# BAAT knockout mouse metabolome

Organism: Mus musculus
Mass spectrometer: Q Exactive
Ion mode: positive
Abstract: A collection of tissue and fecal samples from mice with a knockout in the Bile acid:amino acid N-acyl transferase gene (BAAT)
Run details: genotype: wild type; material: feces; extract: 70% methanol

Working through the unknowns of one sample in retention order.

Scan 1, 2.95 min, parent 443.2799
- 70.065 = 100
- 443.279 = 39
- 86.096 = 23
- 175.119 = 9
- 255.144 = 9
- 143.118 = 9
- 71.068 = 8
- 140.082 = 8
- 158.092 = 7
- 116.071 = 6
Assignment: Likely formula C19H35N7O5 ([M+H]+, ion C19H36N7O5+). What was isolated is the M+1 isotope of that ion.

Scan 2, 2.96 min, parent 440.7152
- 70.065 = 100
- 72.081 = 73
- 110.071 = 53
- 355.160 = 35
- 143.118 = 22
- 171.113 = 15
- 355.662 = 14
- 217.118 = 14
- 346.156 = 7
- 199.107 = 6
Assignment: Fragments with one fitting formula: 171.113 C8H15N2O2+, 143.118 C7H15N2O+, 110.071 C5H8N3+, 72.081 C4H10N+, 70.065 C4H8N+.

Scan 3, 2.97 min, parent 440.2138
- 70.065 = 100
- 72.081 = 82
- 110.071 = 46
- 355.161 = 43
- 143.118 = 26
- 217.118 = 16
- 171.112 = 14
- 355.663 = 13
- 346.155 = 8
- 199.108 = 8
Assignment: Fragments with one fitting formula: 171.112 C8H15N2O2+, 143.118 C7H15N2O+, 110.071 C5H8N3+, 72.081 C4H10N+, 70.065 C4H8N+. Formula candidates: C19H30N5O7+, score 0.18.

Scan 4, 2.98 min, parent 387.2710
- 70.065 = 100 = C4H8N+
- 387.269 = 39 = C17H35N6O4+ (precursor)
- 215.139 = 35 = C10H19N2O3+
- 84.081 = 13 = C5H10N+
- 86.096 = 10 = C5H12N+
- 112.087 = 10 = C5H10N3+
- 110.071 = 9 = C5H8N3+
- 72.081 = 6 = C4H10N+
- 225.170 = 5 = C11H21N4O+
- 74.060 = 5 = C3H8NO+
Assignment: Likely formula C17H34N6O4 ([M+H]+, ion C17H35N6O4+). Class: Polypeptides. A better scan would help confirm this.
Candidates for C17H34N6O4 [M+H]+, with the chance of each: Arg-Val-Ile, CCC(C)C(NC(=O)C(NC(=O)C(N)CCCN=C(N)N)C(C)C)C(=O)O (15%); Arg-Val-Leu, CC(C)CC(NC(=O)C(NC(=O)C(N)CCCN=C(N)N)C(C)C)C(=O)O (9%); something else (76%)

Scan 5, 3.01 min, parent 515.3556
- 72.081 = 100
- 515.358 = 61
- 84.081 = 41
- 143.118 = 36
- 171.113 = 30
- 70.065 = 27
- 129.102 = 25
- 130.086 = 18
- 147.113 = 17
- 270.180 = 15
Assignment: Fragments with one fitting formula: 171.113 C8H15N2O2+, 147.113 C6H15N2O2+, 143.118 C7H15N2O+, 130.086 C6H12NO2+, 129.102 C6H13N2O+, 84.081 C5H10N+, 72.081 C4H10N+, 70.065 C4H8N+.

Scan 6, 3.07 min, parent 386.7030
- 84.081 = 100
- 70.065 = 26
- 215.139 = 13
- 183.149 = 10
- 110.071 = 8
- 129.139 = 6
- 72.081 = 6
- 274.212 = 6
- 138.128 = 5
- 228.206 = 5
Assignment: Fragments with one fitting formula: 138.128 C9H16N+, 129.139 C7H17N2+, 110.071 C5H8N3+, 84.081 C5H10N+, 72.081 C4H10N+, 70.065 C4H8N+.

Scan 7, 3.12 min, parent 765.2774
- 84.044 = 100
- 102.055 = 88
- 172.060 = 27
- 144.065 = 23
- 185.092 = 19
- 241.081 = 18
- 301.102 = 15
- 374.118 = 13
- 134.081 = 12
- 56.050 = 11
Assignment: Fragments with one fitting formula: 172.060 C7H10NO4+, 144.065 C6H10NO3+, 134.081 C5H12NO3+, 102.055 C4H8NO2+, 84.044 C4H6NO+, 56.050 C3H6N+.

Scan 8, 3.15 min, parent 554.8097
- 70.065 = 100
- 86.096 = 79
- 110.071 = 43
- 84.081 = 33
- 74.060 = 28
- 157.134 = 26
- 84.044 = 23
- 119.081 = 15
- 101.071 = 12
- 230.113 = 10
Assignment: Fragments with one fitting formula: 119.081 C4H11N2O2+, 110.071 C5H8N3+, 101.071 C4H9N2O+, 86.096 C5H12N+, 84.081 C5H10N+, 84.044 C4H6NO+, 74.060 C3H8NO+, 70.065 C4H8N+.
